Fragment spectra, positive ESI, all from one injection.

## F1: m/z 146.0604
50-100%: 118.0654 [C8H8N+ (loss of CO)]
20-50%: 146.0606 [C9H8NO+ precursor]
5-20%: 86.0967,91.0545 [C7H7+ (loss of C2HNO)],100.0476
0-5%: 72.0529,72.0811,99.0442,128.0417
Interpretation: The ion is C9H8NO+. A better scan would help confirm this. Estimated probability 0.98. Eluted at 7.6 min.

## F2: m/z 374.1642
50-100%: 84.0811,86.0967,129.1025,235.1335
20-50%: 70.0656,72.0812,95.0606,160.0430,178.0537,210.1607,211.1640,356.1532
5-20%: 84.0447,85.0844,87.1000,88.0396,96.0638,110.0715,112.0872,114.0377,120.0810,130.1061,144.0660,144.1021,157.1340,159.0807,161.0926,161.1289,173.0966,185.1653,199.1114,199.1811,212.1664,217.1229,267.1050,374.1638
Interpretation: Precursor loses H2O to 356.1532. Small ions: 161.1289 C7H17N2O2+, 161.0926 C6H13N2O3+, 157.1340 C8H17N2O+, 144.0660 C6H10NO3+, 129.1025 C6H13N2O+, 120.0810 C8H10N+, 95.0606 C5H7N2+, 88.0396 C3H6NO2+, 86.0967 C5H12N+, 84.0811 C5H10N+, 84.0447 C4H6NO+, 72.0812 C4H10N+, 70.0656 C4H8N+. Eluted at 7.6 min.

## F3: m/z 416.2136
50-100%: 85.0287 [C4H5O2+],145.0499 [C6H9O4+]
20-50%: 97.0287 [C5H5O2+],127.0393 [C6H7O3+]
5-20%: 70.0656,72.0812,81.0339 [C5H5O+],84.0447,86.0967,91.0392 [C3H7O3+],107.0494 [C7H7O+],109.0287 [C6H5O2+],110.0715,163.0607 [C6H11O5+]
0-5%: 73.0288,84.0811,99.0443 [C5H7O2+],112.0874,120.0811,129.1026,254.0850,254.1872
Interpretation: [M+NH4]+ of C16H30O11; a weak lead is CCCCOC1OC(CO)C(OC2OC(CO)C(O)C(O)C2O)C(O)C1O or something close to it. Estimated probability 0.51. Eluted at 7.6 min.
Ranked candidates for C16H30O11 [M+NH4]+: CCCCOC1OC(CO)C(OC2OC(CO)C(O)C(O)C2O)C(O)C1O: 13% | something else: 87%

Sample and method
Species: Solanum lycopersicum
MS platform: Q Exactive
Study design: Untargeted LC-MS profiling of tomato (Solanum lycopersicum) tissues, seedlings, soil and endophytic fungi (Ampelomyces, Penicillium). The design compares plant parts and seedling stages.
Sample: extract: methanol-water (1:1); method: Scherzo column, positive ESI, Q Exactive; material: Mesocarp
Title: Tomato Endophyte Positive Mode
MassIVE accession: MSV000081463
